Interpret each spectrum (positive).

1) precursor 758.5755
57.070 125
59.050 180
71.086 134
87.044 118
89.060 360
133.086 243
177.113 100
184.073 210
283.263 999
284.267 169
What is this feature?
Formula candidates: C42H80NO10+ (score 0.54, explains 89%). If right, neutral C42H79NO10, [M+H]+. If C42H80NO10+: peaks explained: 283.263 C18H35O2+, 87.044 C4H7O2+, 71.086 C5H11+, 59.050 C3H7O+, 57.070 C4H9+. Observed at 5.2 min.

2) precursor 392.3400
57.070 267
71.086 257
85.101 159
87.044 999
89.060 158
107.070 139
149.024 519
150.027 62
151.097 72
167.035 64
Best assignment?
[M+NH4]+ of C21H42O5; a weak lead is 2-[2-(2-tridecoxyethoxy)ethoxy]ethyl acetate, CCCCCCCCCCCCCOCCOCCOCCOC(C)=O or something close to it. Observed at 5.2 min.
Fragment ions: 151.097 = C6H15O4+; 107.070 = C4H11O3+; 87.044 = C4H7O2+; 85.101 = C6H13+; 71.086 = C5H11+; 57.070 = C4H9+
Possible structures for C21H42O5 [M+NH4]+ (probability): 2-[2-(2-tridecoxyethoxy)ethoxy]ethyl acetate, CCCCCCCCCCCCCOCCOCCOCCOC(C)=O: 60%; not listed: 40%

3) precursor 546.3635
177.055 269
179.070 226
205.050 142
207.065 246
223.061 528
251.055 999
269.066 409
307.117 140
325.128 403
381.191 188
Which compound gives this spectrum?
Ion C28H52NO9+, likely [M+NH4]+ of C28H48O9; structure open. Observed at 5.2 min.
Fragment ions: 269.066 = C12H13O7+; 251.055 = C12H11O6+; 223.061 = C11H11O5+; 207.065 = C11H11O4+; 205.050 = C11H9O4+; 179.070 = C10H11O3+; 177.055 = C10H9O3+

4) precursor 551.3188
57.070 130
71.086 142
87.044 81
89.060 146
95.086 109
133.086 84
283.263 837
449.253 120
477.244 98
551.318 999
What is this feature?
Ion C28H48NaO9+, likely [M+Na]+ of C28H48O9; structure open. Observed at 5.2 min.
Fragment ions: 551.318 = C28H48NaO9+ precursor; 477.244 = C24H38NaO8+; 283.263 = C18H35O2+; 133.086 = C6H13O3+; 95.086 = C7H11+; 89.060 = C4H9O2+; 87.044 = C4H7O2+; 71.086 = C5H11+; 57.070 = C4H9+

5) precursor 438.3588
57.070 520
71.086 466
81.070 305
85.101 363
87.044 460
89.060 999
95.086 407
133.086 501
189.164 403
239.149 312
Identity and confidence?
Ion C26H48NO4+, likely [M+NH4]+ of C26H44O4; structure open. A better scan would help confirm this. Observed at 5.2 min.
Fragment ions: 189.164 = C14H21+; 95.086 = C7H11+; 87.044 = C4H7O2+; 85.101 = C6H13+; 81.070 = C6H9+; 71.086 = C5H11+; 57.070 = C4H9+

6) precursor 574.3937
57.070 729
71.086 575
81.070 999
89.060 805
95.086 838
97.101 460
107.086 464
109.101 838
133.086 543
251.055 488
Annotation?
Best ion formula, uncertain: C28H57NNaO9+. This ion alone may not settle the call. Observed at 5.2 min.
Fragment ions: 133.086 = C6H13O3+; 109.101 = C8H13+; 107.086 = C8H11+; 97.101 = C7H13+; 95.086 = C7H11+; 89.060 = C4H9O2+; 81.070 = C6H9+; 71.086 = C5H11+; 57.070 = C4H9+

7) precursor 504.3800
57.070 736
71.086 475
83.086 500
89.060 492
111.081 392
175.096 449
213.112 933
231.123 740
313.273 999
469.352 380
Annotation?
Small ions: 111.081 C7H11O+, 89.060 C4H9O2+, 83.086 C6H11+, 71.086 C5H11+, 57.070 C4H9+. Observed at 5.2 min.

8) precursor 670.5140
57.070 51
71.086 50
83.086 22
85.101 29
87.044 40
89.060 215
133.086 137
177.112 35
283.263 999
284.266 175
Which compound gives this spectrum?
Likely CCCCCCCCCCCCCCCC(=O)OCCOCCOCCOCCOCCOCCOCCOCCOCCO or a close isomer (C34H68O11, [M+NH4]+). Observed at 5.2 min.
Fragment ions: 283.263 = C18H35O2+; 133.086 = C6H13O3+; 89.060 = C4H9O2+; 87.044 = C4H7O2+; 71.086 = C5H11+; 57.070 = C4H9+
Possible structures for C34H68O11 [M+NH4]+ (probability): CCCCCCCCCCCCCCCC(=O)OCCOCCOCCOCCOCCOCCOCCOCCOCCO: 74%; not listed: 26%

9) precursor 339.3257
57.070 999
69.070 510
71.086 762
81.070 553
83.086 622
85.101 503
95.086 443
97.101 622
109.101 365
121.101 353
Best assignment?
[M+H-H2O]+ of C22H44O3; a weak lead is 8-hydroxydocosanoic acid, CCCCCCCCCCCCCCC(O)CCCCCCC(=O)O or something close to it. Likely class: Fatty Acyls. Observed at 5.2 min.
Fragment ions: 121.101 = C9H13+; 109.101 = C8H13+; 97.101 = C7H13+; 95.086 = C7H11+; 85.101 = C6H13+; 83.086 = C6H11+; 81.070 = C6H9+; 71.086 = C5H11+; 69.070 = C5H9+; 57.070 = C4H9+

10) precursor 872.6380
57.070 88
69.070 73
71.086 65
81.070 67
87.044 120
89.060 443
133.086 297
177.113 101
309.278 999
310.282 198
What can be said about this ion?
Ion C44H90NO15+, likely [M+NH4]+ of C44H86O15; structure open. Observed at 5.2 min.
Fragment ions: 309.278 = C20H37O2+; 177.113 = C8H17O4+; 133.086 = C6H13O3+; 89.060 = C4H9O2+; 87.044 = C4H7O2+; 81.070 = C6H9+; 71.086 = C5H11+; 69.070 = C5H9+; 57.070 = C4H9+
Possible structures for C44H86O15 [M+NH4]+ (probability): CCCCCCCCC=CCCCCCCCC(=O)OCCOCCOCCOCCOCCOCCOCCOCCOCCOCCOCCOCCOCCO (in silico): 20%; not listed: 80%

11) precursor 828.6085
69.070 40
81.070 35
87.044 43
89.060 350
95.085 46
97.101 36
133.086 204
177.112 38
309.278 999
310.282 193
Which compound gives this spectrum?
[M+NH4]+ of C42H82O14; a weak lead is CCCCCCCCC=CCCCCCCCC(=O)OCCOCCOCCOCCOCCOCCOCCOCCOCCOCCOCCOCCO or something close to it. Observed at 5.2 min.
Fragment ions: 309.278 = C20H37O2+; 133.086 = C6H13O3+; 95.085 = C7H11+; 89.060 = C4H9O2+; 87.044 = C4H7O2+
Possible structures for C42H82O14 [M+NH4]+ (probability): CCCCCCCCC=CCCCCCCCC(=O)OCCOCCOCCOCCOCCOCCOCCOCCOCCOCCOCCOCCO: 69%; not listed: 31%

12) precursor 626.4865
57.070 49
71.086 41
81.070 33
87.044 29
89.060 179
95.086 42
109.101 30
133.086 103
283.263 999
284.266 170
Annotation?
Likely CCCCCCCCCCCCCCCC(=O)OCCOCCOCCOCCOCCOCCOCCOCCO or a close isomer (C32H64O10, [M+NH4]+). Observed at 5.2 min.
Fragment ions: 283.263 = C18H35O2+; 133.086 = C6H13O3+; 95.086 = C7H11+; 89.060 = C4H9O2+; 71.086 = C5H11+; 57.070 = C4H9+
Possible structures for C32H64O10 [M+NH4]+ (probability): CCCCCCCCCCCCCCCC(=O)OCCOCCOCCOCCOCCOCCOCCOCCO: 77%; not listed: 23%

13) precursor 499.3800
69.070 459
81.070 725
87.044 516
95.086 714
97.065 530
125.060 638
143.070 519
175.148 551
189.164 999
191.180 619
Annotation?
Best ion formula, uncertain: C32H51O4+. Observed at 5.3 min.
Fragment ions: 191.180 = C14H23+; 189.164 = C14H21+; 175.148 = C13H19+; 143.070 = C7H11O3+; 125.060 = C7H9O2+; 97.065 = C6H9O+; 95.086 = C7H11+; 87.044 = C4H7O2+; 81.070 = C6H9+; 69.070 = C5H9+

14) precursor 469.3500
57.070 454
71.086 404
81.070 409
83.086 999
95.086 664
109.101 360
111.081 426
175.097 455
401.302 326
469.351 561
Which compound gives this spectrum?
Best ion formula, uncertain: C27H49O6+. Observed at 5.3 min.
Fragment ions: 469.351 = C27H49O6+ precursor; 175.097 = C8H15O4+; 111.081 = C7H11O+; 109.101 = C8H13+; 95.086 = C7H11+; 83.086 = C6H11+; 81.070 = C6H9+; 71.086 = C5H11+; 57.070 = C4H9+

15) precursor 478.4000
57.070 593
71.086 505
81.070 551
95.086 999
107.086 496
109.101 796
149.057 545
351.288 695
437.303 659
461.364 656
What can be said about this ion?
Small ions: 109.101 C8H13+, 107.086 C8H11+, 95.086 C7H11+, 81.070 C6H9+, 71.086 C5H11+, 57.070 C4H9+. Observed at 5.3 min.

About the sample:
Species: Homo sapiens
MS platform: Q Exactive
Extract: ethanol-water (9:1)
Material: oral cavity swab
Method: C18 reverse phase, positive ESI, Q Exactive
Time: day 5
Tags: SEED, untargeted metabolomics, fecal
